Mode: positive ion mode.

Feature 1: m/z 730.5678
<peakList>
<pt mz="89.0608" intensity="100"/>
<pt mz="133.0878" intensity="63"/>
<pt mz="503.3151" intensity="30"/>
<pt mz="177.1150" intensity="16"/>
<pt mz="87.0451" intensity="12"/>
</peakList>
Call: Tentative composition C37H80NO12+. It comes off at 662 s.

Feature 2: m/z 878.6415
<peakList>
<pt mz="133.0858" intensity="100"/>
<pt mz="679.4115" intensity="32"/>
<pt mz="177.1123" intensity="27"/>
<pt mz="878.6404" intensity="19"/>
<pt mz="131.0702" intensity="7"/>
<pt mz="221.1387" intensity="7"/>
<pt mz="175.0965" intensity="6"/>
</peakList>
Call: Tentative composition C43H92NO16+. Estimated probability 0.61. It comes off at 659 s.
Chance of each structure for C43H88O16 [M+NH4]+: CCCCCCCCCCCCCOCCOCCOCCOCCOCCOCCOCCOCCOCCOCCOCCOCCOCCOCCOCCO, p=0.32; none of these, p=0.68
Peak formulas, by exact mass: 131.0702 C6H11O3+; 133.0858 C6H13O3+; 175.0965 C8H15O4+; 177.1123 C8H17O4+; 221.1387 C10H21O5+; 679.4115 C30H63O16+; 878.6404 C43H92NO16+ precursor

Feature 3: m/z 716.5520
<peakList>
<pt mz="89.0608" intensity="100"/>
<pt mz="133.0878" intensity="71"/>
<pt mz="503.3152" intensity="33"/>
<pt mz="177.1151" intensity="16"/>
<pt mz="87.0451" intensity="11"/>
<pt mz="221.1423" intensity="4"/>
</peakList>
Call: Tentative composition C36H78NO12+. This scan alone may not settle the call. It comes off at 679 s.

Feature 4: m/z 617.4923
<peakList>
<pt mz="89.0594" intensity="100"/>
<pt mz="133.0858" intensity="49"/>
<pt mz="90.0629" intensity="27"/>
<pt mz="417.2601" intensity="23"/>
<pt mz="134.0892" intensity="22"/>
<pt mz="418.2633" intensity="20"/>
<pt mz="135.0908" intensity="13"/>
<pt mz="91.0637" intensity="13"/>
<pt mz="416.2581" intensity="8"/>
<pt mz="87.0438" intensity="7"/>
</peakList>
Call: By mass alone: 133.0858 C6H13O3+, 89.0594 C4H9O2+, 87.0438 C4H7O2+. Possible markers: 133.0858 (polyethylene glycol unit), 89.0594 (polyethylene glycol unit). It comes off at 665 s.

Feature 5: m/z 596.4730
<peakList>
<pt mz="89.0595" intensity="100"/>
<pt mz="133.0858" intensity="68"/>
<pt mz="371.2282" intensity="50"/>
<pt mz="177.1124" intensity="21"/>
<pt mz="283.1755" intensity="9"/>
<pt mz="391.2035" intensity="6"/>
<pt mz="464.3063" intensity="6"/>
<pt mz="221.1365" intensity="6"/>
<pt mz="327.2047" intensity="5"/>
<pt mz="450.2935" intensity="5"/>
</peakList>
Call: Likely formula C31H62O9 ([M+NH4]+, ion C31H66NO9+). Estimated probability 0.82. It comes off at 669 s.
Chance of each structure for C31H62O9 [M+NH4]+: CCCCCCCCCCCCCCCOCCOCCOCCOCCOCCOCCOCCOC(C)=O, p=0.09; CCCCCCCCCCCCCCCOCCOCCOCCOCCOCCOCCOCCC(=O)OC, p=0.05; none of these, p=0.86
Peak formulas, by exact mass: 283.1755 C12H27O7+; 371.2282 C16H35O9+

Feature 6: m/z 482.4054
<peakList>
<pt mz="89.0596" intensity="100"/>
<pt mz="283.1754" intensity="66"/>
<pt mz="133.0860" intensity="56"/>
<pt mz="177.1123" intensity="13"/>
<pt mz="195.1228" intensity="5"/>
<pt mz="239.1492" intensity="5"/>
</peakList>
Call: Likely formula C25H52O7 ([M+NH4]+, ion C25H56NO7+). Likely class: Organooxygen compounds. Estimated probability 0.89. It comes off at 664 s.
Chance of each structure for C25H52O7 [M+NH4]+: CCCCCCCCCCCCCOCCOCCOCCOCCOCCOCCO, p=0.27; CCCCCCCCCCCC(C)OCCOCCOCCOCCOCCOCCO (in silico), p=0.08; none of these, p=0.65
Peak formulas, by exact mass: 195.1228 C8H19O5+; 239.1492 C10H23O6+; 283.1754 C12H27O7+

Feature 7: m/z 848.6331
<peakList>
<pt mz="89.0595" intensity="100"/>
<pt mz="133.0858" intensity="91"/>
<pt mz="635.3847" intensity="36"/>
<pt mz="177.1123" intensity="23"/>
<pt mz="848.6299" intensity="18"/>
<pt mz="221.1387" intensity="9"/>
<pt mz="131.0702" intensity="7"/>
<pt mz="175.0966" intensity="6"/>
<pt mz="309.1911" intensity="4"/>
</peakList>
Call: Tentative composition C42H90NO15+. Estimated probability 0.58. It comes off at 676 s.
Chance of each structure for C42H86O15 [M+NH4]+: CCCCCCCCCCCCCCOCCOCCOCCOCCOCCOCCOCCOCCOCCOCCOCCOCCOCCOCCO, p=0.46; none of these, p=0.54
Peak formulas, by exact mass: 89.0595 C4H9O2+; 131.0702 C6H11O3+; 133.0858 C6H13O3+; 175.0966 C8H15O4+; 177.1123 C8H17O4+; 221.1387 C10H21O5+; 309.1911 C14H29O7+; 635.3847 C28H59O15+; 848.6299 C42H90NO15+ precursor

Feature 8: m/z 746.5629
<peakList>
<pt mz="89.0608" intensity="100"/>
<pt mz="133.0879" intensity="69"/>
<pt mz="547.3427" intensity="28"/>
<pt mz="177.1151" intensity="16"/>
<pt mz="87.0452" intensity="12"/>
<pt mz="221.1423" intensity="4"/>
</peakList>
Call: Tentative composition C37H80NO13+. It comes off at 659 s.

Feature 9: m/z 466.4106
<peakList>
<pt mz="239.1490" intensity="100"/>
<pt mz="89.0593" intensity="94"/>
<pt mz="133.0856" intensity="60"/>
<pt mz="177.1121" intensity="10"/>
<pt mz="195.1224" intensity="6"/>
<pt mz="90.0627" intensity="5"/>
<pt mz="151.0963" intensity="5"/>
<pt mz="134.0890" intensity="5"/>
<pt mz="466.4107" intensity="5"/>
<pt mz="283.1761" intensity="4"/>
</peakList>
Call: Likely formula C25H52O6 ([M+NH4]+, ion C25H56NO6+). Estimated probability 0.89. It comes off at 668 s.
Chance of each structure for C25H52O6 [M+NH4]+: CCCCCCCCCCCCCCCOCCOCCOCCOCCOCCO, p=0.29; CCCCCCCCCCCCCC(C)OCCOCCOCCOCCOCCO (in silico), p=0.06; none of these, p=0.65
Peak formulas, by exact mass: 151.0963 C6H15O4+; 195.1224 C8H19O5+; 239.1490 C10H23O6+; 466.4107 C25H56NO6+ precursor

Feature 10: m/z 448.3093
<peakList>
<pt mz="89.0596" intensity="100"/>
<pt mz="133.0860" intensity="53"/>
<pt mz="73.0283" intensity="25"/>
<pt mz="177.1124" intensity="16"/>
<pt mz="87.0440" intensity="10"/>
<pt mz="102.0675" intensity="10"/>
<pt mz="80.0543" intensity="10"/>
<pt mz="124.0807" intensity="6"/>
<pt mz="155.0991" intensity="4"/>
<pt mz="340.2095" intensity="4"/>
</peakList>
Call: Tentative formulas, best first: C23H46NO5S+ 0.57. The first would be C23H45NO5S as [M+H]+. Assuming C23H46NO5S+: fragments: 87.0440 C4H7O2+, 73.0283 C3H5O2+. It comes off at 657 s.

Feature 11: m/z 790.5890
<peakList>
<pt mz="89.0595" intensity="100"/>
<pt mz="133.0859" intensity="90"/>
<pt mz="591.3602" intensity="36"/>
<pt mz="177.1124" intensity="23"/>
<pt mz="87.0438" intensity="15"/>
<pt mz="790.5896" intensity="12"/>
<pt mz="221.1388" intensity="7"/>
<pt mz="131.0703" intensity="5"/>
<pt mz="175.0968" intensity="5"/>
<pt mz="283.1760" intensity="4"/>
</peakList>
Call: Likely formula C39H80O14 ([M+NH4]+, ion C39H84NO14+). Estimated probability 0.77. It comes off at 671 s.
Chance of each structure for C39H80O14 [M+NH4]+: CCCCCCCCCCCCCOCCOCCOCCOCCOCCOCCOCCOCCOCCOCCOCCOCCOCCO, p=0.30; CCCCCCCCCCCC(C)OCCOCCOCCOCCOCCOCCOCCOCCOCCOCCOCCOCCOCCO (in silico), p=0.04; CC(C)CCCCCCCCCCOCCOCCOCCOCCOCCOCCOCCOCCOCCOCCOCCOCCOCCO, p=0.04; none of these, p=0.62
Peak formulas, by exact mass: 87.0438 C4H7O2+; 89.0595 C4H9O2+; 131.0703 C6H11O3+; 133.0859 C6H13O3+; 175.0968 C8H15O4+; 177.1124 C8H17O4+; 221.1388 C10H21O5+; 790.5896 C39H84NO14+ precursor

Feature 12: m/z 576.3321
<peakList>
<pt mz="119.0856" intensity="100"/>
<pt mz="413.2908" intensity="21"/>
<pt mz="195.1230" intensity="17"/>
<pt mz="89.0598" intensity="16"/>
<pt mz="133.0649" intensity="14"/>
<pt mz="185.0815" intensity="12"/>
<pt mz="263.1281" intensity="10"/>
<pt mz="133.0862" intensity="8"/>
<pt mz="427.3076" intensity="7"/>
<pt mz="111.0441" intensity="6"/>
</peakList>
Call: By mass alone: 133.0862 C6H13O3+, 119.0856 C9H11+, 111.0441 C6H7O2+, 89.0598 C4H9O2+. Possible markers: 89.0598 (polyethylene glycol unit). It comes off at 661 s.

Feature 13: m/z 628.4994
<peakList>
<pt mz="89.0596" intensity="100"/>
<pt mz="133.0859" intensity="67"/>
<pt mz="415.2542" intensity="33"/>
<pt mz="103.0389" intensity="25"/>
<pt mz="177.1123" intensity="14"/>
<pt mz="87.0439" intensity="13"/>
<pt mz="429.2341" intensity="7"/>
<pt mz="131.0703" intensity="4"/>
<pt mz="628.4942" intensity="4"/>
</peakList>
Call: [M+NH4]+ of C32H66O10; a weak lead is CCCCCCCCCCCCCCOCCOCCOCCOCCOCCOCCOCCOCCOCCO or something close to it. Estimated probability 0.64. It comes off at 660 s.
Chance of each structure for C32H66O10 [M+NH4]+: CCCCCCCCCCCCCCOCCOCCOCCOCCOCCOCCOCCOCCOCCO, p=0.64; none of these, p=0.36
Peak formulas, by exact mass: 87.0439 C4H7O2+; 89.0596 C4H9O2+; 103.0389 C4H7O3+; 131.0703 C6H11O3+; 133.0859 C6H13O3+; 177.1123 C8H17O4+; 415.2542 C18H39O10+; 628.4942 C32H70NO10+ precursor

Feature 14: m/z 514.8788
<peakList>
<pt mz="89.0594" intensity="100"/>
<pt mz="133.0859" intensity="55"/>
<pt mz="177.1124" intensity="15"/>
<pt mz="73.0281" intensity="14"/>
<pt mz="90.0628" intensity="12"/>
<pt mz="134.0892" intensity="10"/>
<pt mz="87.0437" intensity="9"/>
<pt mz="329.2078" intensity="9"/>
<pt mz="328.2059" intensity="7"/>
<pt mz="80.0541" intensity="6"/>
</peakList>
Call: By mass alone: 133.0859 C6H13O3+, 89.0594 C4H9O2+, 87.0437 C4H7O2+, 73.0281 C3H5O2+. Possible markers: 133.0859 (polyethylene glycol unit), 89.0594 (polyethylene glycol unit). It comes off at 656 s.

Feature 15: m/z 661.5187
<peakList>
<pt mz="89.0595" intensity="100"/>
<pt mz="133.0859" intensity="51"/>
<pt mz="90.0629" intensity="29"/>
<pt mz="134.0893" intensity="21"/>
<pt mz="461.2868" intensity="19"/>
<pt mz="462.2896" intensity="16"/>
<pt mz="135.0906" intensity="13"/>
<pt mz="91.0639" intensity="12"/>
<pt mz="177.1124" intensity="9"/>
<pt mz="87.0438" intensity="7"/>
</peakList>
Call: Tentative composition C32H73N2O11+. Another ion of the same compound would help confirm this. Estimated probability 0.70. It comes off at 664 s.
Peak formulas, by exact mass: 87.0438 C4H7O2+; 89.0595 C4H9O2+; 133.0859 C6H13O3+; 177.1124 C8H17O4+

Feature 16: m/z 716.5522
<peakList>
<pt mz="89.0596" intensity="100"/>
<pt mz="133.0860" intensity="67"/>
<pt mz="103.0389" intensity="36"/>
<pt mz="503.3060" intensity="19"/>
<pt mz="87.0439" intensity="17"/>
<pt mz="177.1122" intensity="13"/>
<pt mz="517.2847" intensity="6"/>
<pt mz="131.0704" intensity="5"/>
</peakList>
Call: Likely formula C36H74O12 ([M+NH4]+, ion C36H78NO12+). Estimated probability 0.76. It comes off at 658 s.
Chance of each structure for C36H74O12 [M+NH4]+: CCCCCCCCCCCCCCOCCOCCOCCOCCOCCOCCOCCOCCOCCOCCOCCO, p=0.28; none of these, p=0.72
Peak formulas, by exact mass: 87.0439 C4H7O2+; 89.0596 C4H9O2+; 103.0389 C4H7O3+; 131.0704 C6H11O3+; 133.0860 C6H13O3+; 177.1122 C8H17O4+; 503.3060 C22H47O12+

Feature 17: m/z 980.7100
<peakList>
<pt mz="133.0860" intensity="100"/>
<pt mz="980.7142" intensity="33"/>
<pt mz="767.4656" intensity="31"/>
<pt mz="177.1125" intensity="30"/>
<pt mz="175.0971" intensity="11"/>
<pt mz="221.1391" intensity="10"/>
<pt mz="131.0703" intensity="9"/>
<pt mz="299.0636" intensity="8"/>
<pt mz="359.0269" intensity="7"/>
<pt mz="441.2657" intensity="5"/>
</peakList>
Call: Likely formula C48H98O18 ([M+NH4]+, ion C48H102NO18+). Estimated probability 0.77. It comes off at 674 s.
Chance of each structure for C48H98O18 [M+NH4]+: CCCCCCCCCCCCCCOCCOCCOCCOCCOCCOCCOCCOCCOCCOCCOCCOCCOCCOCCOCCOCCOCCO, p=0.48; none of these, p=0.52
Peak formulas, by exact mass: 131.0703 C6H11O3+; 133.0860 C6H13O3+; 175.0971 C8H15O4+; 177.1125 C8H17O4+; 980.7142 C48H102NO18+ precursor

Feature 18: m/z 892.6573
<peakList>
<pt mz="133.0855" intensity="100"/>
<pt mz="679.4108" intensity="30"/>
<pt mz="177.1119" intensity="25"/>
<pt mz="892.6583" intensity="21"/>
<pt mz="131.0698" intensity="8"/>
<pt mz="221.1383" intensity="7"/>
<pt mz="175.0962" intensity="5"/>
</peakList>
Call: Tentative composition C44H94NO16+. Estimated probability 0.57. It comes off at 675 s.
Chance of each structure for C44H90O16 [M+NH4]+: CCCCCCCCCCCCCCOCCOCCOCCOCCOCCOCCOCCOCCOCCOCCOCCOCCOCCOCCOCCO, p=0.26; none of these, p=0.74
Peak formulas, by exact mass: 131.0698 C6H11O3+; 133.0855 C6H13O3+; 175.0962 C8H15O4+; 177.1119 C8H17O4+; 221.1383 C10H21O5+; 679.4108 C30H63O16+; 892.6583 C44H94NO16+ precursor

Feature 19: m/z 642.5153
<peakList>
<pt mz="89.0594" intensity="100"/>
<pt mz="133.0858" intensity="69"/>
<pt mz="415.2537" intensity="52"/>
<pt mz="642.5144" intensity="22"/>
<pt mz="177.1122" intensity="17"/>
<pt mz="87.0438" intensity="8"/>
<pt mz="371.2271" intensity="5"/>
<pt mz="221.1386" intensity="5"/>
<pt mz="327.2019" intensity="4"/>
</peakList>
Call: Likely formula C33H68O10 ([M+NH4]+, ion C33H72NO10+). Estimated probability 0.87. It comes off at 664 s.
Chance of each structure for C33H68O10 [M+NH4]+: CCCCCCCCCCCCCCCOCCOCCOCCOCCOCCOCCOCCOCCOCCO, p=0.46; CCCCCCCCCCCCCC(C)OCCOCCOCCOCCOCCOCCOCCOCCOCCO (in silico), p=0.03; none of these, p=0.51
Peak formulas, by exact mass: 87.0438 C4H7O2+; 89.0594 C4H9O2+; 133.0858 C6H13O3+; 177.1122 C8H17O4+; 221.1386 C10H21O5+; 327.2019 C14H31O8+; 371.2271 C16H35O9+; 415.2537 C18H39O10+; 642.5144 C33H72NO10+ precursor

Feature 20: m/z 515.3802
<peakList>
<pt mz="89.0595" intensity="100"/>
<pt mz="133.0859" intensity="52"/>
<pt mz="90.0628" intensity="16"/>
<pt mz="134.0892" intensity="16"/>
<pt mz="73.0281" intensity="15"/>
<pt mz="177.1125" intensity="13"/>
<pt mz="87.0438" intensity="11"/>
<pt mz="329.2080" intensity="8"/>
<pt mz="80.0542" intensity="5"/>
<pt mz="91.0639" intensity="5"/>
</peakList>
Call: By mass alone: 133.0859 C6H13O3+, 89.0595 C4H9O2+, 87.0438 C4H7O2+, 73.0281 C3H5O2+. Possible markers: 133.0859 (polyethylene glycol unit), 89.0595 (polyethylene glycol unit). Tentative formulas, best first: C26H51N4O6+ 0.09. It comes off at 656 s.

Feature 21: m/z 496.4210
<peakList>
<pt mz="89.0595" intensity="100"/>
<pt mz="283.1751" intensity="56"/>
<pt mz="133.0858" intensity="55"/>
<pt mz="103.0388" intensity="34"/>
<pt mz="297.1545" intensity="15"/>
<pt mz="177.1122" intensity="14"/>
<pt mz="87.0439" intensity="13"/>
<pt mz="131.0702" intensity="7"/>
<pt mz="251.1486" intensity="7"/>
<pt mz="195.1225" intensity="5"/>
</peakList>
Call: Likely formula C26H54O7 ([M+NH4]+, ion C26H58NO7+). Estimated probability 0.90. It comes off at 659 s.
Chance of each structure for C26H54O7 [M+NH4]+: 3,6,9,12,15,18-Hexaoxadotriacontan-1-ol, CCCCCCCCCCCCCCOCCOCCOCCOCCOCCOCCO, p=0.30; CCCCCCCCCCCCC(C)OCCOCCOCCOCCOCCOCCO (in silico), p=0.07; none of these, p=0.63
Peak formulas, by exact mass: 87.0439 C4H7O2+; 103.0388 C4H7O3+; 131.0702 C6H11O3+; 195.1225 C8H19O5+; 251.1486 C11H23O6+; 283.1751 C12H27O7+

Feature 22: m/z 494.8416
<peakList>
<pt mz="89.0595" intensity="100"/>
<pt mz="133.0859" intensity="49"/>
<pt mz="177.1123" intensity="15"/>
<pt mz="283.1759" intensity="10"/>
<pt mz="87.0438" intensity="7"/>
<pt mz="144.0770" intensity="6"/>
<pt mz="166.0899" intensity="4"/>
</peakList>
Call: By mass alone: 133.0859 C6H13O3+, 89.0595 C4H9O2+, 87.0438 C4H7O2+. Possible markers: 133.0859 (polyethylene glycol unit), 89.0595 (polyethylene glycol unit). It comes off at 656 s.

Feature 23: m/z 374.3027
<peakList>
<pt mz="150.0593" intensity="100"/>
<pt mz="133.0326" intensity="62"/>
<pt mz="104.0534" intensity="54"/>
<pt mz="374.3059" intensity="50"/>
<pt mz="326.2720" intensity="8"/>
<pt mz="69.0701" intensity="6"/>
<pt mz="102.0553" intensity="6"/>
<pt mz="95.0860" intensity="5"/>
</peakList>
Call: By mass alone: 102.0553 C4H8NO2+, 69.0701 C5H9+. It comes off at 656 s.

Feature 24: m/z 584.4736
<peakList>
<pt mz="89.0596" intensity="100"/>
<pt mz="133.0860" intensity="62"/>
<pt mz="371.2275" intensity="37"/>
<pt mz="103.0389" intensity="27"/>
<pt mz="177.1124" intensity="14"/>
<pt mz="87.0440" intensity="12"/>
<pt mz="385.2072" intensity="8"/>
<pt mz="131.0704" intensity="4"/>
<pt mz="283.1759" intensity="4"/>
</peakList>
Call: [M+NH4]+ of C30H62O9; a weak lead is CCCCCCCCCCCCCCOCCOCCOCCOCCOCCOCCOCCOCCO or something close to it. Estimated probability 0.58. It comes off at 661 s.
Chance of each structure for C30H62O9 [M+NH4]+: CCCCCCCCCCCCCCOCCOCCOCCOCCOCCOCCOCCOCCO, p=0.58; none of these, p=0.42
Peak formulas, by exact mass: 87.0440 C4H7O2+; 89.0596 C4H9O2+; 103.0389 C4H7O3+; 131.0704 C6H11O3+; 133.0860 C6H13O3+; 177.1124 C8H17O4+; 371.2275 C16H35O9+

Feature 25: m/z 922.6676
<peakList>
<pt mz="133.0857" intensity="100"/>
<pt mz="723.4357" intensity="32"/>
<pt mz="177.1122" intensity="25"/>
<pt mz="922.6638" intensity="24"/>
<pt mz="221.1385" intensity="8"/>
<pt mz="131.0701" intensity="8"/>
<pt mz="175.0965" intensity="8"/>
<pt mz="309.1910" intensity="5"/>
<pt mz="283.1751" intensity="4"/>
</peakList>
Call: Tentative composition C45H96NO17+. Estimated probability 0.61. It comes off at 658 s.
Chance of each structure for C45H92O17 [M+NH4]+: CCCCCCCCCCCCCOCCOCCOCCOCCOCCOCCOCCOCCOCCOCCOCCOCCOCCOCCOCCOCCO, p=0.32; none of these, p=0.68
Peak formulas, by exact mass: 131.0701 C6H11O3+; 133.0857 C6H13O3+; 175.0965 C8H15O4+; 177.1122 C8H17O4+; 221.1385 C10H21O5+; 283.1751 C12H27O7+; 309.1910 C14H29O7+; 723.4357 C32H67O17+; 922.6638 C45H96NO17+ precursor

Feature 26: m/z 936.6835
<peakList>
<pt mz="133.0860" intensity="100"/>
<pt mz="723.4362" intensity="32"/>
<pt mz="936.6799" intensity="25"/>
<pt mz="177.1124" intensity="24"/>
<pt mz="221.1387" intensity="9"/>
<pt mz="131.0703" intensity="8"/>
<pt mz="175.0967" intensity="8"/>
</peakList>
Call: Tentative composition C46H98NO17+. Estimated probability 0.58. It comes off at 675 s.
Chance of each structure for C46H94O17 [M+NH4]+: CCCCCCCCCCCCCCOCCOCCOCCOCCOCCOCCOCCOCCOCCOCCOCCOCCOCCOCCOCCOCCO, p=0.45; none of these, p=0.55
Peak formulas, by exact mass: 131.0703 C6H11O3+; 133.0860 C6H13O3+; 175.0967 C8H15O4+; 177.1124 C8H17O4+; 221.1387 C10H21O5+; 723.4362 C32H67O17+; 936.6799 C46H98NO17+ precursor

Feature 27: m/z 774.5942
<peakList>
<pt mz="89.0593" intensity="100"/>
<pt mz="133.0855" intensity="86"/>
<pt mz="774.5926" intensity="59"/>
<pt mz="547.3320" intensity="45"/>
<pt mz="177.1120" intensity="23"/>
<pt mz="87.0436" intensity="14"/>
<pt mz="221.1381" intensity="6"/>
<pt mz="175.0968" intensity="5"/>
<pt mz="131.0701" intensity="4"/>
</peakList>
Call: Likely formula C39H80O13 ([M+NH4]+, ion C39H84NO13+). Estimated probability 0.76. It comes off at 662 s.
Chance of each structure for C39H80O13 [M+NH4]+: CCCCCCCCCCCCCCCOCCOCCOCCOCCOCCOCCOCCOCCOCCOCCOCCOCCO, p=0.45; none of these, p=0.55
Peak formulas, by exact mass: 87.0436 C4H7O2+; 89.0593 C4H9O2+; 131.0701 C6H11O3+; 133.0855 C6H13O3+; 175.0968 C8H15O4+; 177.1120 C8H17O4+; 221.1381 C10H21O5+; 547.3320 C24H51O13+; 774.5926 C39H84NO13+ precursor

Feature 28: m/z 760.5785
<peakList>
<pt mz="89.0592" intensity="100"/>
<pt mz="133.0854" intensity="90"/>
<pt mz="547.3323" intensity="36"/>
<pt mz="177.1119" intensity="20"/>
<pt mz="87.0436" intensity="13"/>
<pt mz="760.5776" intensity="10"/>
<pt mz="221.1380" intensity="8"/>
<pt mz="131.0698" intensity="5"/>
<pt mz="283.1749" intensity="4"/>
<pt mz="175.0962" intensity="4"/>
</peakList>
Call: Likely formula C38H78O13 ([M+NH4]+, ion C38H82NO13+). Estimated probability 0.81. It comes off at 673 s.
Chance of each structure for C38H78O13 [M+NH4]+: CCCCCCCCCCCCCCOCCOCCOCCOCCOCCOCCOCCOCCOCCOCCOCCOCCO, p=0.36; CCCCCCCCCCCCC(C)OCCOCCOCCOCCOCCOCCOCCOCCOCCOCCOCCOCCO (in silico), p=0.03; none of these, p=0.61
Peak formulas, by exact mass: 87.0436 C4H7O2+; 89.0592 C4H9O2+; 131.0698 C6H11O3+; 133.0854 C6H13O3+; 175.0962 C8H15O4+; 177.1119 C8H17O4+; 221.1380 C10H21O5+; 283.1749 C12H27O7+; 547.3323 C24H51O13+; 760.5776 C38H82NO13+ precursor

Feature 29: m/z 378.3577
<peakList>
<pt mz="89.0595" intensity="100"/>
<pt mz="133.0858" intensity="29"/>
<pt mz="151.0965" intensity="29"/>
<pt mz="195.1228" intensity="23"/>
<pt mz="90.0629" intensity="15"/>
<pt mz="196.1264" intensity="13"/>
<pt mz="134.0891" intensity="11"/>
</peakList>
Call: Tentative composition C21H48NO4+. Estimated probability 0.62. It comes off at 669 s.
Chance of each structure for C21H44O4 [M+NH4]+: 2-[2-(2-pentadecoxyethoxy)ethoxy]ethanol, CCCCCCCCCCCCCCCOCCOCCOCCO, p=0.47; none of these, p=0.53
Peak formulas, by exact mass: 151.0965 C6H15O4+

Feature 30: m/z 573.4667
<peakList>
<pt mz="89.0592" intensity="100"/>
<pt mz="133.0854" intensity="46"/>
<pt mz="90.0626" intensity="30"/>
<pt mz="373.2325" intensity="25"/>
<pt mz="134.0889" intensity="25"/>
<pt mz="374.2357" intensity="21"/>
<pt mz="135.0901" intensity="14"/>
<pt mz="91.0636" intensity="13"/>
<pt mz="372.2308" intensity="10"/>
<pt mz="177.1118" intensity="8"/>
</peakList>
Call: By mass alone: 133.0854 C6H13O3+, 89.0592 C4H9O2+. Possible markers: 133.0854 (polyethylene glycol unit), 89.0592 (polyethylene glycol unit). It comes off at 665 s.

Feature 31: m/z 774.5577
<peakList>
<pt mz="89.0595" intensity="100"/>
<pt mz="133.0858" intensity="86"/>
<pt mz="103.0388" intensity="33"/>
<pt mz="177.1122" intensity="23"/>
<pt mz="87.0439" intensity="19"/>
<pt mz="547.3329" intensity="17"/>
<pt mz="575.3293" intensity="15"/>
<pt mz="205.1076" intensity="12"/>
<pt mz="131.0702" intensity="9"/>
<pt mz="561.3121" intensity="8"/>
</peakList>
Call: Tentative composition C38H80NO14+. Estimated probability 0.68. It comes off at 674 s.
Chance of each structure for C38H76O14 [M+NH4]+: CCCCCCCCCCCCCCOCCOCCOCCOCCOCCOCCOCCOCCOCCOCCOCCOCC(=O)O, p=0.12; CCCCCCCCCCCCCOCCOCCOCCOCCOCCOCCOCCOCCOCCOCCOCCOCC(=O)OC, p=0.05; CCCCCCCCCCCCCCOC(=O)COCCOCCOCCOCCOCCOCCOCCOCCOCCOCCOCCO (in silico), p=0.05; CCCCCCCCCCOCCOCCOCCOCCOCCOCCOCCOCCOCCOCCOCCOCC(=O)OC(C)(C)C, p=0.04; none of these, p=0.74
Peak formulas, by exact mass: 87.0439 C4H7O2+; 89.0595 C4H9O2+; 103.0388 C4H7O3+; 131.0702 C6H11O3+; 133.0858 C6H13O3+; 177.1122 C8H17O4+; 205.1076 C9H17O5+; 547.3329 C24H51O13+; 561.3121 C24H49O14+

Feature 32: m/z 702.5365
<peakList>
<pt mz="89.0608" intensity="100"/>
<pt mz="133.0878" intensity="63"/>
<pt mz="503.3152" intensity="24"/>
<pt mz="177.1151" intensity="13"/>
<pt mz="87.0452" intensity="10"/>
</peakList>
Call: Tentative composition C35H76NO12+. It comes off at 659 s.

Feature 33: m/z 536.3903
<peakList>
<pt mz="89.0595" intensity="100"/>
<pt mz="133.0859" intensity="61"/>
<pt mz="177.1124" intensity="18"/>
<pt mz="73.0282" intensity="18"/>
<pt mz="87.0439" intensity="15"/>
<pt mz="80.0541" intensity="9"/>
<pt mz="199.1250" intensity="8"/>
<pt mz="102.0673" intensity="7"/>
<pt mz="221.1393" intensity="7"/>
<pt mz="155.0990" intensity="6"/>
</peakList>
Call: By mass alone: 133.0859 C6H13O3+, 89.0595 C4H9O2+, 87.0439 C4H7O2+, 73.0282 C3H5O2+. Possible markers: 133.0859 (polyethylene glycol unit), 89.0595 (polyethylene glycol unit). It comes off at 657 s.

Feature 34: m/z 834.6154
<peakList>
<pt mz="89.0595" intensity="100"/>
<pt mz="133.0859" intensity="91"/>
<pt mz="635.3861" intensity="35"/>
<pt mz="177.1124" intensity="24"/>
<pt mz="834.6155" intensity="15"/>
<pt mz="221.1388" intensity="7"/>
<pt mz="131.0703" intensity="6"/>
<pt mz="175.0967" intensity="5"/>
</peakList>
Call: Likely formula C41H84O15 ([M+NH4]+, ion C41H88NO15+). This scan alone may not settle the call. Estimated probability 0.75. It comes off at 657 s.
Chance of each structure for C41H84O15 [M+NH4]+: CCCCCCCCCCCCCOCCOCCOCCOCCOCCOCCOCCOCCOCCOCCOCCOCCOCCOCCO, p=0.35; CC(C)CCCCCCCCCCOCCOCCOCCOCCOCCOCCOCCOCCOCCOCCOCCOCCOCCOCCO, p=0.03; none of these, p=0.62
Peak formulas, by exact mass: 89.0595 C4H9O2+; 131.0703 C6H11O3+; 133.0859 C6H13O3+; 175.0967 C8H15O4+; 177.1124 C8H17O4+; 221.1388 C10H21O5+; 635.3861 C28H59O15+; 834.6155 C41H88NO15+ precursor

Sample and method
Sample origin: Amycolatopsis japonicum
Instrument: Orbitrap ID-X
Preparation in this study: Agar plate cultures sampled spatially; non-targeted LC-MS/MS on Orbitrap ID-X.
Setting: agar plate
Data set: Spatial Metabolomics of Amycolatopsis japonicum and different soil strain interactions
